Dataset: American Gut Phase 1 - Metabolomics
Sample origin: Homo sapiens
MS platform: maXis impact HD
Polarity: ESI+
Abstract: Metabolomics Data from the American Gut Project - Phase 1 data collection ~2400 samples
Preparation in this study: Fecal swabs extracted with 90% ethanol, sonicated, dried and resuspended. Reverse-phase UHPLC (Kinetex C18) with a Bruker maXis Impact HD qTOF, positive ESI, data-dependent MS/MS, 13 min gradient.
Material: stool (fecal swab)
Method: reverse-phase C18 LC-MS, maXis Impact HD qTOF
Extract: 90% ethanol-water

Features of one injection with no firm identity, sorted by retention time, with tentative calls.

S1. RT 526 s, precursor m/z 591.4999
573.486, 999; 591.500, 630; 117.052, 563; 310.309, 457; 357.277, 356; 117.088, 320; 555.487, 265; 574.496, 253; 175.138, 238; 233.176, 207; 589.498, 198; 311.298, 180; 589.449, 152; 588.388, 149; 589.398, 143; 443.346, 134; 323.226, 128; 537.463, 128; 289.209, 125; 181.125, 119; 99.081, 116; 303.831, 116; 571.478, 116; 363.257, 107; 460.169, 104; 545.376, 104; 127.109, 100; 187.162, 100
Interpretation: Ion formula probably C37H67O5+. Much of the strong signal is not assigned to this ion.

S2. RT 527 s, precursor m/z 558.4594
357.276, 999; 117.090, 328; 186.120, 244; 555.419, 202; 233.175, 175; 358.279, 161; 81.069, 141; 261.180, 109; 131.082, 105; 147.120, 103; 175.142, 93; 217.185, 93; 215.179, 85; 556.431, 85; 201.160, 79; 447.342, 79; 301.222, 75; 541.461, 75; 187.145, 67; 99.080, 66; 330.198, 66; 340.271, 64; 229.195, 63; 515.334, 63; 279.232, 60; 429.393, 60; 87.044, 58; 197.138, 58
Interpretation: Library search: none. Formula: undetermined. Fragments with one fitting formula: 87.044 C4H7O2+, 81.069 C6H9+.

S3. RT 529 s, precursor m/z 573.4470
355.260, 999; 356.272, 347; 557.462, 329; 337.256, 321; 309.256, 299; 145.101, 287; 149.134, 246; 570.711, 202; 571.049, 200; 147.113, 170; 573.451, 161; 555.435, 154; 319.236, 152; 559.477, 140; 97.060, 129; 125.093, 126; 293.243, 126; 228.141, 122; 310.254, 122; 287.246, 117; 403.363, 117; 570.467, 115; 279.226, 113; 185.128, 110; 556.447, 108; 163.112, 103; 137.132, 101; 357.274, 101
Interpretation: Ion formula probably C36H61O5+. A better scan would help confirm this.

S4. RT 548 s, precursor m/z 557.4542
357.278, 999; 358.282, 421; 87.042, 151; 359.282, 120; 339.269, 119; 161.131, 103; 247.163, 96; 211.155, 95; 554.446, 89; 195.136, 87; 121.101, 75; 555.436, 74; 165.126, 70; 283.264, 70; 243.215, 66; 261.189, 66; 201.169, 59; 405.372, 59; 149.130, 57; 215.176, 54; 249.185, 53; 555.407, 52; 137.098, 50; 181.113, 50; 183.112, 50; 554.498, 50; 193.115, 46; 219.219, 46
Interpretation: Ion formula probably C36H61O4+.
Assigned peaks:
121.101 = C9H13+
165.126 = C11H17O+
249.185 = C16H25O2+
283.264 = C18H35O2+
339.269 = C24H35O+
357.278 = C24H37O2+
405.372 = C27H49O2+

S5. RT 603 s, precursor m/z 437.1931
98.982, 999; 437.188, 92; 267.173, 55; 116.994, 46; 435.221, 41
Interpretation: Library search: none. Candidate ion formulas, none certain: C22H30KN4O3+ (71% of fragment height). The first would be C22H30N4O3 as [M+K]+.
